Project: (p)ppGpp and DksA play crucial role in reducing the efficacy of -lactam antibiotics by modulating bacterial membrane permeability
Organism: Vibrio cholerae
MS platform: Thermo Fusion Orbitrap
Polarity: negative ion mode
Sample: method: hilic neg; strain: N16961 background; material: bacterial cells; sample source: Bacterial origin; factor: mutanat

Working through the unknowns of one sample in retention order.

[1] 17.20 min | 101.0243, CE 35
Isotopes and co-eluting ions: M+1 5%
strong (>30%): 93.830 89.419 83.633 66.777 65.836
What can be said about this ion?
Ion formula C4H5O3-; adduct and structure open. This scan alone may not settle the call. Some main peaks are unassigned, so the spectrum may be mixed.

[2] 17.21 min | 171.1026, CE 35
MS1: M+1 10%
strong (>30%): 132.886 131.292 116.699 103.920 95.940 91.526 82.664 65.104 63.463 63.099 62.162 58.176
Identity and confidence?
Ion formula probably C9H15O3-. This scan alone may not settle the call. Some main peaks are unassigned, so the spectrum may be mixed.

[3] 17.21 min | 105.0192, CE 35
strong (>30%): 59.014 [C2H3O2- (loss of CH2O2)]
What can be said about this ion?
Ion formula probably C3H5O4-. Confidence 0.89.

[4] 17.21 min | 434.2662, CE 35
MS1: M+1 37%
strong (>30%): 374.244 [C21H32N3O3- (loss of C2H4O2)]
medium (5-30%): 328.824 175.166 78.909 59.013 [C2H3O2-]
weak (<5%): 286.770 138.027 79.965 57.024
Identity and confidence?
Ion formula probably C23H36N3O5-. Confidence 0.70.

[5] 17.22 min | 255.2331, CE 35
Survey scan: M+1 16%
strong (>30%): 255.233 [precursor] 59.014 [C2H3O2-]
weak (<5%): 156.990 147.054 133.981 93.967 92.913 87.921 73.070
Annotation?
C16H31O2-; most likely C16H32O2 as [M-H]-. No structure assigned. Confidence 0.82.
Ranked candidates for C16H32O2 [M-H]-: Tetradecyl acetate, CCCCCCCCCCCCCCOC(C)=O 13%; not listed 87%

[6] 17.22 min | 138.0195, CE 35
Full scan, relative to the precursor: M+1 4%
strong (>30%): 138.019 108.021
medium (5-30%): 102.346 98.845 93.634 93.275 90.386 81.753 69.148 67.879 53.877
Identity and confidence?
Ion formula C6H4NO3-; adduct and structure open. This scan alone may not settle the call.

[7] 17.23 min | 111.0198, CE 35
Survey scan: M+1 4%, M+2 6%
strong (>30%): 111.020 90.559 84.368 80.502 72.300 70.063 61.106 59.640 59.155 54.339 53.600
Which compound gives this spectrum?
Ion formula probably C4H3N2O2-. This scan alone may not settle the call. Some main peaks are unassigned, so the spectrum may be mixed.

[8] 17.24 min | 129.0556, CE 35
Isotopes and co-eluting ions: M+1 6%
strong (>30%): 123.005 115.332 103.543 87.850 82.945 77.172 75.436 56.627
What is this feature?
Ion formula probably C6H9O3-. This scan alone may not settle the call. Some main peaks are unassigned, so the spectrum may be mixed.
